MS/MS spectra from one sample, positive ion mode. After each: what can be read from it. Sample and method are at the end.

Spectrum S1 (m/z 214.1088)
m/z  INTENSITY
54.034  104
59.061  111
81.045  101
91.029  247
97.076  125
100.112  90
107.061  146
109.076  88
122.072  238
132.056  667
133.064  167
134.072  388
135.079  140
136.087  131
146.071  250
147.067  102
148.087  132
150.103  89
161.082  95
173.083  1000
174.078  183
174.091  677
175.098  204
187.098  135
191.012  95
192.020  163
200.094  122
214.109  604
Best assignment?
Ion formula C11H12N5+; adduct and structure open. A better scan would help confirm this. Confidence 0.94. Retention time: 8.1 min.
Fragment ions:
54.034: C3H4N+ (loss of C8H8N4)
59.061: C2H7N2+ (loss of C9H5N3)
81.045: C4H5N2+ (loss of C7H7N3)
91.029: C5H3N2+ (loss of C6H9N3)
97.076: C5H9N2+ (loss of C6H3N3)
107.061: C6H7N2+ (loss of C5H5N3)
109.076: C6H9N2+ (loss of C5H3N3)
122.072: C6H8N3+ (loss of C5H4N2)
132.056: C7H6N3+ (loss of C4H6N2)
133.064: C7H7N3+•
134.072: C7H8N3+ (loss of C4H4N2)
135.079: C7H9N3+•
136.087: C7H10N3+ (loss of C4H2N2)
146.071: C8H8N3+ (loss of C3H4N2)
147.067: C7H7N4+ (loss of C4H5N)
148.087: C8H10N3+ (loss of C3H2N2)
161.082: C8H9N4+ (loss of C3H3N)
173.083: C9H9N4+ (loss of C2H3N)
174.078: C8H8N5+ (loss of C3H4)
174.091: C9H10N4+•
175.098: C9H11N4+ (loss of C2HN)
187.098: C10H11N4+ (loss of HCN)
200.094: C10H10N5+ (loss of CH2)
214.109: precursor

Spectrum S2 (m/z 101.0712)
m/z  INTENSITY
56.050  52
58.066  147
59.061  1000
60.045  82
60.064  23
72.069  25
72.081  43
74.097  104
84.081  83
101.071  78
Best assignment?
Likely formula C4H8N2O ([M+H]+, ion C4H9N2O+). Confidence 0.81. Retention time: 8.2 min.
Fragment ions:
56.050: C3H6N+ (loss of CH3NO)
58.066: C3H8N+ (loss of HNCO)
59.061: C2H7N2+ (loss of C2H2O)
60.045: C2H6NO+ (loss of C2H3N)
101.071: precursor

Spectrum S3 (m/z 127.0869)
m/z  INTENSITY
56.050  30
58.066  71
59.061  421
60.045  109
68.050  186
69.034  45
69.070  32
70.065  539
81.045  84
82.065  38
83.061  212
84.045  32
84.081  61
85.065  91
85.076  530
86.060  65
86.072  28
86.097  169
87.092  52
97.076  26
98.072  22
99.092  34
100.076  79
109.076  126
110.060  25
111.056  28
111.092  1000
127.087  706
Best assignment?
Ion formula C6H11N2O+; adduct and structure open. Confidence 1.00. Retention time: 8.2 min.
Fragment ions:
58.066: C3H8N+ (loss of C3H3NO)
59.061: C2H7N2+ (loss of C4H4O)
60.045: C2H6NO+ (loss of C4H5N)
68.050: C4H6N+ (loss of C2H5NO)
69.034: C4H5O+ (loss of C2H6N2)
70.065: C4H8N+ (loss of C2H3NO)
81.045: C4H5N2+ (loss of C2H6O)
83.061: C4H7N2+ (loss of C2H4O)
84.081: C5H10N+ (loss of HNCO)
85.065: C5H9O+ (loss of CH2N2)
85.076: C4H9N2+ (loss of C2H2O)
86.060: C4H8NO+ (loss of C2H3N)
100.076: C5H10NO+ (loss of HCN)
109.076: C6H9N2+ (loss of H2O)
127.087: precursor

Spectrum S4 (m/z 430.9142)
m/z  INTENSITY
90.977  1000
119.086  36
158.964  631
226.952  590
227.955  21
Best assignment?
Likely salt cluster ion: C6H6O12Na7+. Confidence 0.84. Retention time: 8.2 min.

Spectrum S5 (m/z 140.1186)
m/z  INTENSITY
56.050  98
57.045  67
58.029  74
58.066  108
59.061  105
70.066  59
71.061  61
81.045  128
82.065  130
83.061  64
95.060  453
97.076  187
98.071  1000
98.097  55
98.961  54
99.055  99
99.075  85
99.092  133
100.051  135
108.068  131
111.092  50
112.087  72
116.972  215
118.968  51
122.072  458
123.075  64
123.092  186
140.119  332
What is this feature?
Likely formula C7H13N3 ([M+H]+, ion C7H14N3+). Confidence 0.87. Retention time: 8.1 min.
Fragment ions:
56.050: C3H6N+ (loss of C4H8N2)
57.045: C2H5N2+ (loss of C5H9N)
58.066: C3H8N+ (loss of C4H6N2)
59.061: C2H7N2+ (loss of C5H7N)
70.066: C4H8N+ (loss of C3H6N2)
71.061: C3H7N2+ (loss of C4H7N)
81.045: C4H5N2+ (loss of C3H9N)
82.065: C5H8N+ (loss of C2H6N2)
83.061: C4H7N2+ (loss of C3H7N)
95.060: C5H7N2+ (loss of C2H7N)
97.076: C5H9N2+ (loss of C2H5N)
98.071: C4H8N3+ (loss of C3H6)
98.097: C6H12N+ (loss of CH2N2)
99.092: C5H11N2+ (loss of C2H3N)
108.068: C6H8N2+•
111.092: C6H11N2+ (loss of CH3N)
112.087: C5H10N3+ (loss of C2H4)
123.092: C7H11N2+ (loss of NH3)
140.119: precursor

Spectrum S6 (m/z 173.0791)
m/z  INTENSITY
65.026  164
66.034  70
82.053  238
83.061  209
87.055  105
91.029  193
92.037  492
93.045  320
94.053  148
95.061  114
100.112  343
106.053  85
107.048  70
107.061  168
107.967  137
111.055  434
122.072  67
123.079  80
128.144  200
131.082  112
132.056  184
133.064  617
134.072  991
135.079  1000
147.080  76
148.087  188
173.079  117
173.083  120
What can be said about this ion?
Fragments with one fitting formula: 134.072 C7H8N3+, 131.082 C5H11N2O2+, 111.055 C5H7N2O+, 107.061 C6H7N2+, 95.061 C5H7N2+, 93.045 C5H5N2+, 91.029 C5H3N2+, 83.061 C4H7N2+, 66.034 C4H4N+. Retention time: 8.2 min.

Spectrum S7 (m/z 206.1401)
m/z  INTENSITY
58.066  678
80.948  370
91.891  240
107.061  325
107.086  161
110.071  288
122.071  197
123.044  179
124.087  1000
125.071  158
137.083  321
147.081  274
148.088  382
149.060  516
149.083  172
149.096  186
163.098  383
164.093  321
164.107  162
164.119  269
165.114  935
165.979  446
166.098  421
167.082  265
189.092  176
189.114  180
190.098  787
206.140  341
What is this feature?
Best ion formula, uncertain: C10H16N5+. Confidence 0.86. Retention time: 8.2 min.
Fragment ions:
58.066: C3H8N+ (loss of C7H8N4)
107.061: C6H7N2+ (loss of C4H9N3)
110.071: C5H8N3+ (loss of C5H8N2)
122.071: C6H8N3+ (loss of C4H8N2)
124.087: C6H10N3+ (loss of C4H6N2)
137.083: C6H9N4+ (loss of C4H7N)
148.088: C8H10N3+ (loss of C2H6N2)
149.083: C7H9N4+ (loss of C3H7N)
163.098: C8H11N4+ (loss of C2H5N)
164.093: C7H10N5+ (loss of C3H6)
164.119: C9H14N3+ (loss of CH2N2)
165.114: C8H13N4+ (loss of C2H3N)
189.114: C10H13N4+ (loss of NH3)
206.140: precursor

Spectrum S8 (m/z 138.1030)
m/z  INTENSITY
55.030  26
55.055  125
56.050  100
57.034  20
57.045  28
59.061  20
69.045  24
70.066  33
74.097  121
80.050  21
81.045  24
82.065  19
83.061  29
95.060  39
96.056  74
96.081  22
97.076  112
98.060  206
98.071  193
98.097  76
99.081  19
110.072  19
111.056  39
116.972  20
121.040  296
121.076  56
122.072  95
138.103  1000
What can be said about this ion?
Ion formula C7H12N3+; adduct and structure open. A better scan would help confirm this. Confidence 0.94. Retention time: 8.2 min.
Fragment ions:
55.030: C2H3N2+ (loss of C5H9N)
55.055: C4H7+ (loss of C3H5N3)
56.050: C3H6N+ (loss of C4H6N2)
57.045: C2H5N2+ (loss of C5H7N)
59.061: C2H7N2+ (loss of C5H5N)
69.045: C3H5N2+ (loss of C4H7N)
70.066: C4H8N+ (loss of C3H4N2)
80.050: C5H6N+ (loss of C2H6N2)
81.045: C4H5N2+ (loss of C3H7N)
82.065: C5H8N+ (loss of C2H4N2)
83.061: C4H7N2+ (loss of C3H5N)
95.060: C5H7N2+ (loss of C2H5N)
96.056: C4H6N3+ (loss of C3H6)
96.081: C6H10N+ (loss of CH2N2)
97.076: C5H9N2+ (loss of C2H3N)
98.071: C4H8N3+ (loss of C3H4)
98.097: C6H12N+ (loss of CN2)
110.072: C5H8N3+ (loss of C2H4)
121.076: C7H9N2+ (loss of NH3)
122.072: C6H8N3+ (loss of CH4)
138.103: precursor

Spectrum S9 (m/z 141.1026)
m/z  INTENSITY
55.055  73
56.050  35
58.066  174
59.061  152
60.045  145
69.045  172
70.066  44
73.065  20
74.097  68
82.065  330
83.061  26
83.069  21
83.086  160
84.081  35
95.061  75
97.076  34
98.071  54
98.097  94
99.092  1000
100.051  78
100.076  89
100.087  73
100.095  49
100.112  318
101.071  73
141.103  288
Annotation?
Likely formula C7H12N2O ([M+H]+, ion C7H13N2O+). Confidence 0.85. Retention time: 8.2 min.
Fragment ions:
55.055: C4H7+ (loss of C3H6N2O)
58.066: C3H8N+ (loss of C4H5NO)
59.061: C2H7N2+ (loss of C5H6O)
60.045: C2H6NO+ (loss of C5H7N)
69.045: C3H5N2+ (loss of C4H8O)
70.066: C4H8N+ (loss of C3H5NO)
74.097: C4H12N+ (loss of C3HNO)
82.065: C5H8N+ (loss of C2H5NO)
83.086: C6H11+ (loss of CH2N2O)
95.061: C5H7N2+ (loss of C2H6O)
98.097: C6H12N+ (loss of HNCO)
99.092: C5H11N2+ (loss of C2H2O)
100.076: C5H10NO+ (loss of C2H3N)
101.071: C4H9N2O+ (loss of C3H4)
141.103: precursor

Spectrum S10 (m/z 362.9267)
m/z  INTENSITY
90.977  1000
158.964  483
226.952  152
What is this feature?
Likely salt cluster ion: C5H5O10Na6+. Confidence 0.94. Retention time: 8.2 min.

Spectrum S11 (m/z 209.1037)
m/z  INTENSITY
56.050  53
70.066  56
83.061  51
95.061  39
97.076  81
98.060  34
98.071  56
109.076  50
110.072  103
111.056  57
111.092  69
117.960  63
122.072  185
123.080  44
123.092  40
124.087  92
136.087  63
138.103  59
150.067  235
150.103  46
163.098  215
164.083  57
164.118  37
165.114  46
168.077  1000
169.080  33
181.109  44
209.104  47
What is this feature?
Best ion formula, uncertain: C9H13N4O2+. Confidence 0.88. Retention time: 8.1 min.
Fragment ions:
56.050: C3H6N+ (loss of C6H7N3O2)
70.066: C4H8N+ (loss of C5H5N3O2)
83.061: C4H7N2+ (loss of C5H6N2O2)
97.076: C5H9N2+ (loss of C4H4N2O2)
98.071: C4H8N3+ (loss of C5H5NO2)
109.076: C6H9N2+ (loss of C3H4N2O2)
110.072: C5H8N3+ (loss of C4H5NO2)
111.056: C5H7N2O+ (loss of C4H6N2O)
111.092: C6H11N2+ (loss of C3H2N2O2)
122.072: C6H8N3+ (loss of C3H5NO2)
124.087: C6H10N3+ (loss of C3H3NO2)
136.087: C7H10N3+ (loss of C2H3NO2)
138.103: C7H12N3+ (loss of C2HNO2)
150.067: C7H8N3O+ (loss of C2H5NO)
150.103: C8H12N3+ (loss of CHNO2)
163.098: C8H11N4+ (loss of CH2O2)
164.083: C8H10N3O+ (loss of CH3NO)
165.114: C8H13N4+ (loss of CO2)
168.077: C7H10N3O2+ (loss of C2H3N)
181.109: C8H13N4O+ (loss of CO)
209.104: precursor

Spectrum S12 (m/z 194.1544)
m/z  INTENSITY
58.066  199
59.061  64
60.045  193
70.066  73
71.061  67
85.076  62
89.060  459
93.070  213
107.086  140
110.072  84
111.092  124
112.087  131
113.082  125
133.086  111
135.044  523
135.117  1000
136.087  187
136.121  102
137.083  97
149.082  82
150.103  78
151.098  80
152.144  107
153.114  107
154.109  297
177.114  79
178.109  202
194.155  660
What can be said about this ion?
Ion formula C12H20NO+; adduct and structure open. A better scan would help confirm this. Retention time: 8.2 min.

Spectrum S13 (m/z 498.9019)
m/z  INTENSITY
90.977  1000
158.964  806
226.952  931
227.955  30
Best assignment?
Likely salt cluster ion: C7H3O10F6Na6+. Confidence 0.96. Retention time: 8.3 min.

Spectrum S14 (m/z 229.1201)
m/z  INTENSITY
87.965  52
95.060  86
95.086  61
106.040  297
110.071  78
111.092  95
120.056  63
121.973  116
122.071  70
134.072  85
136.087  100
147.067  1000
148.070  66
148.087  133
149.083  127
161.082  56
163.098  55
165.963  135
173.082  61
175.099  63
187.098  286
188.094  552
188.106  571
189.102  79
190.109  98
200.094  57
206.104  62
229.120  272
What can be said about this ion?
Best ion formula, uncertain: C11H13N6+. This spectrum alone may not be enough to confirm it. Confidence 0.68. Retention time: 8.1 min.
Fragment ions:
95.060: C5H7N2+ (loss of C6H6N4)
95.086: C7H11+ (loss of C4H2N6)
106.040: C5H4N3+ (loss of C6H9N3)
110.071: C5H8N3+ (loss of C6H5N3)
120.056: C6H6N3+ (loss of C5H7N3)
122.071: C6H8N3+ (loss of C5H5N3)
134.072: C7H8N3+ (loss of C4H5N3)
136.087: C7H10N3+ (loss of C4H3N3)
147.067: C7H7N4+ (loss of C4H6N2)
148.087: C8H10N3+ (loss of C3H3N3)
149.083: C7H9N4+ (loss of C4H4N2)
161.082: C8H9N4+ (loss of C3H4N2)
163.098: C8H11N4+ (loss of C3H2N2)
173.082: C9H9N4+ (loss of C2H4N2)
175.099: C9H11N4+ (loss of C2H2N2)
187.098: C10H11N4+ (loss of CH2N2)
188.094: C9H10N5+ (loss of C2H3N)
188.106: C10H12N4+•
200.094: C10H10N5+ (loss of CH3N)
229.120: precursor

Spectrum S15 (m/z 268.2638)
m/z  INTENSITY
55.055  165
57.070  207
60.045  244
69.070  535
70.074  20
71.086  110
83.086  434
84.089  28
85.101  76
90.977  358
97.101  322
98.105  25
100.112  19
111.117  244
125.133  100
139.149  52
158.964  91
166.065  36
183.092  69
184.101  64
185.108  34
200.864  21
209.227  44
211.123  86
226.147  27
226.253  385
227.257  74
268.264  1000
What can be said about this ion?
Best ion formula, uncertain: C17H34NO+. Confidence 0.88. Retention time: 8.3 min.
Fragment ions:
55.055: C4H7+
57.070: C4H9+
60.045: C2H6NO+
69.070: C5H9+ (loss of C12H25NO)
71.086: C5H11+ (loss of C12H23NO)
83.086: C6H11+ (loss of C11H23NO)
85.101: C6H13+ (loss of C11H21NO)
97.101: C7H13+ (loss of C10H21NO)
111.117: C8H15+ (loss of C9H19NO)
125.133: C9H17+ (loss of C8H17NO)
139.149: C10H19+ (loss of C7H15NO)
209.227: C15H29+ (loss of C2H5NO)
226.253: C15H32N+ (loss of C2H2O)
268.264: precursor

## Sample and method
Organism or sample type: Homo sapiens
MS platform: Q Exactive
Material: serum
Data set: U19 T1000 Serum Untargeted Metabolomics
